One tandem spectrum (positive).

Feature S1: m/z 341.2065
abundant [30-100%]: 341.2069 [C20H30NaO3+ precursor]. less abundant [5-30%]: 67.0547 [C5H7+]; 81.0701 [C6H9+]; 95.0856 [C7H11+]; 97.1011 [C7H13+]; 107.0854 [C8H11+]; 109.1012 [C8H13+]; 133.1013 [C10H13+]; 151.1120 [C10H15O+]; 293.2106.
Result: Best ion formula, uncertain: C20H30NaO3+. Another ion of the same compound would help confirm this. Estimated probability 0.73. Retention 284 s.

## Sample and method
Source given for the study: environmental samples
MS platform: Q Exactive
Preparation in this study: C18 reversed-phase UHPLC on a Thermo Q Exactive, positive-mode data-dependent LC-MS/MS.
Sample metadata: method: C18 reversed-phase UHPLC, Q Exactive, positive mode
Project: EMP 500 Metabolomics
Keywords: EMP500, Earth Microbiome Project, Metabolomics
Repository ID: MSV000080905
